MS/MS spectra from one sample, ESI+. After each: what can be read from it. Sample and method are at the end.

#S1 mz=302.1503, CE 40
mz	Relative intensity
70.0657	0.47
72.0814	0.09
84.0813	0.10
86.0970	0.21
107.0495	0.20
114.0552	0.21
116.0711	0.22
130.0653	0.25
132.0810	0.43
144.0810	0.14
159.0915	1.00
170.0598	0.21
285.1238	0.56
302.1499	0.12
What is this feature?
Losses from the precursor: NH3 to 285.1238. Main product ions: 285.1238 C16H17N2O3+, 159.0915 C10H11N2+. [M+H]+ of C16H19N3O3; probably trp-pro, NC(Cc1c[nH]c2ccccc12)C(=O)N1CCCC1C(=O)O or a near isomer. Class: Carboxylic acids and derivatives. Confidence 0.79. Eluted at 2.7 min.
Structure candidates for C16H19N3O3 [M+H]+, most likely first: 79% trp-pro, NC(Cc1c[nH]c2ccccc12)C(=O)N1CCCC1C(=O)O; 21% something else

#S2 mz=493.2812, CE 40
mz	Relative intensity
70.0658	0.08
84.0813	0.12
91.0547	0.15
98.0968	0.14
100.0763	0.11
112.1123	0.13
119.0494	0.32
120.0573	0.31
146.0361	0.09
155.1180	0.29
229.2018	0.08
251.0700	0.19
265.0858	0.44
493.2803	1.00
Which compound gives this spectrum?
Fragment formulas: 155.1180 C8H15N2O+, 119.0494 C8H7O+, 91.0547 C7H7+. C28H37N4O4+; most likely C28H36N4O4 as [M+H]+. No structure assigned. Confidence 0.77. Eluted at 2.7 min.
Structure candidates for C28H36N4O4 [M+H]+, most likely first: 24% O=C1C2c3cc(ccc3OC2c2ccc(O)cc2)C2CC(O)=NCCCN1CCCCNCCCN2; 20% O=C1CC2NCCCNCCCCN(CCCN1)C(=O)C=Cc1ccc(O)c(c1)Oc1ccc2cc1; 6% O=C1CC2NCCCNCCCCN(CCCN1)C(=O)C1c3c(cccc32)OC1c1ccc(O)cc1; 3% O=C1CC2NCCCCNCCCN(CCCN1)C(=O)C1c3cc2ccc3OC1c1ccc(O)cc1; 47% something else

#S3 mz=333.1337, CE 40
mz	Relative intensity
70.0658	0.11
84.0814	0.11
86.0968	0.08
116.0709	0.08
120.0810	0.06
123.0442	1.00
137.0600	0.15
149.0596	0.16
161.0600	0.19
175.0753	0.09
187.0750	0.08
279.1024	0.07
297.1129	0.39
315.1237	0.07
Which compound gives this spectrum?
Losses from the precursor: 2 H2O to 297.1129. Fragments with one fitting formula: 123.0442 C7H7O2+, 84.0814 C5H10N+, 70.0658 C4H8N+. No formula scored well. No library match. Eluted at 2.6 min.

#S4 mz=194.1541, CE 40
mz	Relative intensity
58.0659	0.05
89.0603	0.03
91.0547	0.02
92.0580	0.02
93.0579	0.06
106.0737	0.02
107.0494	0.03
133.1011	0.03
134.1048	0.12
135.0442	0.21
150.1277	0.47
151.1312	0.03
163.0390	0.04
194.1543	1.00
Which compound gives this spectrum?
Tentative composition C12H20NO+. This spectrum alone may not be enough to confirm it. Confidence 0.67. Eluted at 2.7 min.

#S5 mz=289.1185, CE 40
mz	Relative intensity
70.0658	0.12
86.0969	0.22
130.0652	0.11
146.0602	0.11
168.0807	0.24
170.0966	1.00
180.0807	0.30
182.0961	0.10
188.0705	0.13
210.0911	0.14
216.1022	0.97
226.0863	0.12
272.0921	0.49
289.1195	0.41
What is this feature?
Losses from the precursor: NH3 to 272.0921. Peaks explained: 216.1022 C13H14NO2+, 170.0966 C12H12N+. [M+H]+ of C15H16N2O4; best candidate, uncertain: O=C(O)CCC1NC(C(=O)O)Cc2c1[nH]c1ccccc21. Class: Harmala alkaloids. Confidence 0.56. Eluted at 2.7 min.
Structure candidates for C15H16N2O4 [M+H]+, most likely first: 56% O=C(O)CCC1NC(C(=O)O)Cc2c1[nH]c1ccccc21; 4% O=C(O)CCC1(C(=O)O)NCCc2c1[nH]c1ccccc21; 40% something else

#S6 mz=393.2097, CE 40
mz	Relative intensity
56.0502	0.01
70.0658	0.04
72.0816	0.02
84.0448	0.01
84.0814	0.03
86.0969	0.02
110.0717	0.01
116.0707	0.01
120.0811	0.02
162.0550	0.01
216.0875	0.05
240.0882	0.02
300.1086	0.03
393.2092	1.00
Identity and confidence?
Fragments with one fitting formula: 86.0969 C5H12N+, 84.0814 C5H10N+, 70.0658 C4H8N+. No formula scored well. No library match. Eluted at 2.6 min.

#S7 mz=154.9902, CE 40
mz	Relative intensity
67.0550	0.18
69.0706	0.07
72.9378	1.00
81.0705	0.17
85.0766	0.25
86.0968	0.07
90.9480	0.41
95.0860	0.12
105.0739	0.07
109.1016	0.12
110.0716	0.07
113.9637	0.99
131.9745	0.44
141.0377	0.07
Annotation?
Reads as inorganic or metal-containing ion. Confidence 0.80. Eluted at 2.6 min.

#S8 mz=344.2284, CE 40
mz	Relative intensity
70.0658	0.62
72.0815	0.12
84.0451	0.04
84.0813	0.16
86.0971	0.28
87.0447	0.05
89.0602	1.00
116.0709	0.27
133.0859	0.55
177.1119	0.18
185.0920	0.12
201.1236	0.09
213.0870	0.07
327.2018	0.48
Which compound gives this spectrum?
Losses from the precursor: NH3 to 327.2018. Tentative composition C14H34NO8+. A better scan would help confirm this. Confidence 0.80. Eluted at 2.4 min.

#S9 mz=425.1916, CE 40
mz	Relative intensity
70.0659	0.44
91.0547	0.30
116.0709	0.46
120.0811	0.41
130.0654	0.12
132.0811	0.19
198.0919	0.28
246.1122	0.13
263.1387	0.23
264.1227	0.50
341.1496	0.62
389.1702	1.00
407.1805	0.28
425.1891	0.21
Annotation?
Losses from the precursor: C6H10O5 to 263.1387. Peaks explained: 341.1496 C19H21N2O4+, 116.0709 C5H10NO2+, 70.0659 C4H8N+. C20H29N2O8+; most likely C20H28N2O8 as [M+H]+. No structure assigned. Class: Carboxylic acids and derivatives. Confidence 0.95. Eluted at 2.5 min.
Structure candidates for C20H28N2O8 [M+H]+, most likely first: 13% O=C(CNC(Cc1ccccc1)C(=O)N1CCCC1C(=O)O)C(O)C(O)C(O)CO (in silico); 4% O=C(O)C1CCCN1C(=O)C(Cc1ccccc1)NCC1(O)OC(CO)C(O)C1O (in silico); 83% something else

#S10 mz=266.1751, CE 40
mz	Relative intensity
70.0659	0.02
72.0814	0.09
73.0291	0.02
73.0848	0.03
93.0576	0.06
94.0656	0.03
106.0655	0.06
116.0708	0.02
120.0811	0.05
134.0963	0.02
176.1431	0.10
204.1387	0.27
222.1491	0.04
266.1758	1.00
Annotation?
Fragments: 204.1387 C13H18NO+, 176.1431 C12H18N+, 72.0814 C4H10N+. Tentative composition C15H24NO3+. Confidence 0.70. Eluted at 2.5 min.

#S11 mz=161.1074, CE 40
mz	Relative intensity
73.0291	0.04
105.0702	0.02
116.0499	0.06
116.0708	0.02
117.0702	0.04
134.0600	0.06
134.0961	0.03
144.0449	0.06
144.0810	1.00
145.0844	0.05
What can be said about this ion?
Losses from the precursor: NH3 to 144.0810. [M+H]+ of C10H12N2; best candidate, uncertain: Tryptamine, NCCc1c[nH]c2ccccc12. Class: Indoles and derivatives. Confidence 0.66. Eluted at 2.4 min.
Structure candidates for C10H12N2 [M+H]+, most likely first: 66% Tryptamine, NCCc1c[nH]c2ccccc12; 34% something else

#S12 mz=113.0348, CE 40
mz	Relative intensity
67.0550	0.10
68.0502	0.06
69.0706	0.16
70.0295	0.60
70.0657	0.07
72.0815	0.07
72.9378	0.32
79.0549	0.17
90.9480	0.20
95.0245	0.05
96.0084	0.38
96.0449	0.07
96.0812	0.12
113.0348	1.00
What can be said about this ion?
Losses from the precursor: NH3 to 96.0084, HNCO to 70.0295. Fragment formulas: 96.0084 C4H2NO2+, 95.0245 C4H3N2O+, 70.0295 C3H4NO+. C4H5N2O2+; most likely C4H4N2O2 as [M+H]+. No structure assigned. Eluted at 2.5 min.

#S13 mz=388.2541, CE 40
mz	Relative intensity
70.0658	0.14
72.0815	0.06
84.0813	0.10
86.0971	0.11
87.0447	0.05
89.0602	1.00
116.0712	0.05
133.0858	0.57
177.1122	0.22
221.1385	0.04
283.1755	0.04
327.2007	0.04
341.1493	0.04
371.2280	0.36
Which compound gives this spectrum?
Losses from the precursor: NH3 to 371.2280. Fragment formulas: 371.2280 C16H35O9+, 177.1122 C8H17O4+, 133.0858 C6H13O3+, 89.0602 C4H9O2+, 87.0447 C4H7O2+. Likely Octaethylene glycol, OCCOCCOCCOCCOCCOCCOCCOCCO (C16H34O9, [M+NH4]+). Class: Organooxygen compounds. Confidence 0.88. Eluted at 2.6 min.
Structure candidates for C16H34O9 [M+NH4]+, most likely first: 88% Octaethylene glycol, OCCOCCOCCOCCOCCOCCOCCOCCO; 12% something else

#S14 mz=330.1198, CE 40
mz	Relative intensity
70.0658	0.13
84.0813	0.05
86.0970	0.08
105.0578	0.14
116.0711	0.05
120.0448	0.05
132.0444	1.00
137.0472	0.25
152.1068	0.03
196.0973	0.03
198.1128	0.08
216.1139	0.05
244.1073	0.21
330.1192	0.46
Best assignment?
Fragments: 137.0472 C5H5N4O+, 132.0444 C8H6NO+, 70.0658 C4H8N+. C15H16N5O4+; most likely C15H15N5O4 as [M+H]+. No structure assigned. Confidence 0.76. Eluted at 2.5 min.

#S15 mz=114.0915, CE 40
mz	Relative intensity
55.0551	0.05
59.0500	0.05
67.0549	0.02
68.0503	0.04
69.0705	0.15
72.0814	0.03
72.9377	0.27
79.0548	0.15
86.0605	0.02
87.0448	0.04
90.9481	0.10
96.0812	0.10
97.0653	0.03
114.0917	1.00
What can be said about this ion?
Losses from the precursor: H2O to 96.0812, H2O + NH3 to 79.0548, CH3NO to 69.0705, C2H6O to 68.0503. Ion formula C6H12NO+; adduct and structure open. May be an in-source fragment. Confidence 1.00. Eluted at 2.5 min.

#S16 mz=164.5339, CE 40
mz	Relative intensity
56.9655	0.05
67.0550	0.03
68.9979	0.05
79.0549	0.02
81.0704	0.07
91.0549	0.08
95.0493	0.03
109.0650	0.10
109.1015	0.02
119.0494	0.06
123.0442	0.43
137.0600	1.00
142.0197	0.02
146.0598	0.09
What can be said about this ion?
Reads as multiply charged ion. This ion alone may not settle the call. Confidence 0.90. The spectrum may be mixed. Eluted at 2.5 min.

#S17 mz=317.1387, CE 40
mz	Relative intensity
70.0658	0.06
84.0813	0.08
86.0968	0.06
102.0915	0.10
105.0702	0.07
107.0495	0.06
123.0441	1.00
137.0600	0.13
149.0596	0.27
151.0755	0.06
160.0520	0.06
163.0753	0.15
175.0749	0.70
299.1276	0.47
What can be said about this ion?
Fragment formulas: 299.1276 C18H19O4+, 163.0753 C10H11O2+, 149.0596 C9H9O2+, 123.0441 C7H7O2+. Tentative composition C18H21O5+. Confidence 0.69. Eluted at 2.7 min.
Structure candidates for C18H20O5 [M+H]+, most likely first: 8% Oc1cc(O)cc(CC2COCC2Cc2cc(O)cc(O)c2)c1 (in silico); 3% Oc1cc(O)cc(CC2CCC(Cc3cc(O)cc(O)c3)O2)c1 (in silico); 89% something else

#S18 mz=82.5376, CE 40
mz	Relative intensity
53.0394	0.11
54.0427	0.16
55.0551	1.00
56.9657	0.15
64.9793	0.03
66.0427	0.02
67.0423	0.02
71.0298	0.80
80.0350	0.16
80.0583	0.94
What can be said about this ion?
No formula scored well. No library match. Eluted at 2.6 min.

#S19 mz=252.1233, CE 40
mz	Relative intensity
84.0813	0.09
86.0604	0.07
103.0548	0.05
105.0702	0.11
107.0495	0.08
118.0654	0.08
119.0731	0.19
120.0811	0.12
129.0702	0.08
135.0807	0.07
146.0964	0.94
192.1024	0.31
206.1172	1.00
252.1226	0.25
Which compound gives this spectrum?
Losses from the precursor: C2H4O2 to 192.1024, C5H8O4 to 120.0811. Assigned ions: 192.1024 C11H14NO2+, 146.0964 C10H12N+. C13H18NO4+; most likely C13H17NO4 as [M+H]+. No structure assigned. Class: Carboxylic acids and derivatives. Confidence 0.96. Eluted at 2.6 min.
Structure candidates for C13H17NO4 [M+H]+, most likely first: 10% COC(=O)C(C)NC(Cc1ccccc1)C(=O)O (in silico); 8% 1-methyl hydrogen 3-phenyl-2(s),2'(s)-iminodipropionate, COC(=O)C(Cc1ccccc1)NC(C)C(=O)O; 4% CC(CC(=O)O)NC(Cc1ccccc1)C(=O)O (in silico); 78% something else

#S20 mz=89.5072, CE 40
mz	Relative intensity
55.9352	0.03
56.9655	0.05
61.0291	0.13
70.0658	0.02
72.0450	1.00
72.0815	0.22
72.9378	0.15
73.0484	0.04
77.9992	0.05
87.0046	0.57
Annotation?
No formula scored well. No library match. The spectrum may be mixed. Eluted at 2.7 min.

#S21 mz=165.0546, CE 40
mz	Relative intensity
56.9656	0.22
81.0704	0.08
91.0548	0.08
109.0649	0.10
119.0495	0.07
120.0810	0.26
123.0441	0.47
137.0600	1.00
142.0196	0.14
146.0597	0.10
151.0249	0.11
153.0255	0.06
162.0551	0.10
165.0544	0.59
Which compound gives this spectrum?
Losses from the precursor: CO to 137.0600, C2H2O to 123.0441. Candidate ion formulas, none certain: C9H9O3+ (score 0.92, explains 50%). Assuming C9H9O3+: fragments: 137.0600 C8H9O2+, 123.0441 C7H7O2+, 119.0495 C8H7O+, 109.0649 C7H9O+, 91.0548 C7H7+, 81.0704 C6H9+. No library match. The spectrum may be mixed. Eluted at 2.5 min.

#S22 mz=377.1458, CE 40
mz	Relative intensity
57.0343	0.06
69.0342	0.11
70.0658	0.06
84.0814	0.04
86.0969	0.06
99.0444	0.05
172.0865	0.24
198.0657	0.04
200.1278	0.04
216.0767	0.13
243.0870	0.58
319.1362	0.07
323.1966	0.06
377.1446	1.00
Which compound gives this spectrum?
Fragments with one fitting formula: 86.0969 C5H12N+, 69.0342 C4H5O+, 57.0343 C3H5O+. No formula scored well. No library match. Eluted at 2.6 min.

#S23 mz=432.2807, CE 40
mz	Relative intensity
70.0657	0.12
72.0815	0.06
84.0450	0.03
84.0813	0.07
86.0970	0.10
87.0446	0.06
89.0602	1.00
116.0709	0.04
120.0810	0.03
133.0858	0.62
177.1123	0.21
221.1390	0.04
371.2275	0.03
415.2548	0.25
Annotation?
Losses from the precursor: NH3 to 415.2548. Assigned ions: 415.2548 C18H39O10+, 133.0858 C6H13O3+, 89.0602 C4H9O2+. Likely Nonaethylene glycol, OCCOCCOCCOCCOCCOCCOCCOCCOCCO (C18H38O10, [M+NH4]+). Class: Organooxygen compounds. Confidence 0.86. Eluted at 2.7 min.
Structure candidates for C18H38O10 [M+NH4]+, most likely first: 86% Nonaethylene glycol, OCCOCCOCCOCCOCCOCCOCCOCCOCCO; 14% something else

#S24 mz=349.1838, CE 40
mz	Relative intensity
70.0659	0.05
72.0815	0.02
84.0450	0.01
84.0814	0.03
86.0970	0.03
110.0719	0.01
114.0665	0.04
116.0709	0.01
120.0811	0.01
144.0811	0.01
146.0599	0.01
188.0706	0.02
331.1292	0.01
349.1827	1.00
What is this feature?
Fragments with one fitting formula: 114.0665 C4H8N3O+, 84.0814 C5H10N+, 70.0659 C4H8N+. No formula scored well. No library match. Eluted at 2.4 min.

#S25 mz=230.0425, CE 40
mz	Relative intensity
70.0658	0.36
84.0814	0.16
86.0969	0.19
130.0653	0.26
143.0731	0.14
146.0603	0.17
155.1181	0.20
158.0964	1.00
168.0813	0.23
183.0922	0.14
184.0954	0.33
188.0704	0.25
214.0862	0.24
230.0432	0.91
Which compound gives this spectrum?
Ion formula C10H9NNaO4+; adduct and structure open. This ion alone may not settle the call. Much of the strong signal is not assigned to this ion. Eluted at 2.6 min.

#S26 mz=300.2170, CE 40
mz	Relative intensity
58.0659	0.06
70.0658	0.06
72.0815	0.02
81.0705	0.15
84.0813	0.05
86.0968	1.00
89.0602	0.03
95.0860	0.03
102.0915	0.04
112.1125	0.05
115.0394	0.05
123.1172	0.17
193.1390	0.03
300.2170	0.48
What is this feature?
Assigned ions: 123.1172 C9H15+, 86.0968 C5H12N+, 81.0705 C6H9+. C16H30NO4+; most likely C16H29NO4 as [M+H]+. No structure assigned. Confidence 0.78. Eluted at 2.7 min.
Structure candidates for C16H29NO4 [M+H]+, most likely first: 31% CCN1C(C)(C)CC(OC(=O)CCC(=O)OC)CC1(C)C; 10% CCN1C(C)(C)CC(OC(=O)CCCC(=O)O)CC1(C)C (in silico); 59% something else

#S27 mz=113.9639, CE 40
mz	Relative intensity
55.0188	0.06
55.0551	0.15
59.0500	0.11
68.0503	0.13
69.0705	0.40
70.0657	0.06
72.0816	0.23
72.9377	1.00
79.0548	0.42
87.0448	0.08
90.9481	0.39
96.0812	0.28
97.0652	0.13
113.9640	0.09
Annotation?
Probably not a sample metabolite as such: iron adduct ion, FeC2H4NO+. Confidence 0.97. The spectrum may be mixed. Eluted at 2.4 min.

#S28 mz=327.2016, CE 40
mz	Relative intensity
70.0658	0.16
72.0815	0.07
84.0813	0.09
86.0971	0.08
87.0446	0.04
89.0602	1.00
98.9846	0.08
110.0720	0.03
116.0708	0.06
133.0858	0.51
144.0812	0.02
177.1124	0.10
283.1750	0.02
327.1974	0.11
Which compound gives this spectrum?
Fragments with one fitting formula: 89.0602 C4H9O2+, 84.0813 C5H10N+, 70.0658 C4H8N+. No formula scored well. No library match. Eluted at 2.4 min.

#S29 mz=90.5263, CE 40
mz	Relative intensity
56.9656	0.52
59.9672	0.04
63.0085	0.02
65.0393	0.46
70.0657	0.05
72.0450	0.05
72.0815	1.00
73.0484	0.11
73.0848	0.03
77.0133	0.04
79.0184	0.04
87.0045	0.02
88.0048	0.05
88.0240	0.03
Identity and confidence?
No formula scored well. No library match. Eluted at 2.5 min.

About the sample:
Species: Mus musculus
Acquired on: ABI Sciex 5600 TripleTOF
Material: Feces
Treatment: ovariectomy plus saline injection
This injection: chromatography: Reversed phase; ACQUITY UPLC BEH C18 (100 x 2.1mm,1.7um); sample source: feces
Data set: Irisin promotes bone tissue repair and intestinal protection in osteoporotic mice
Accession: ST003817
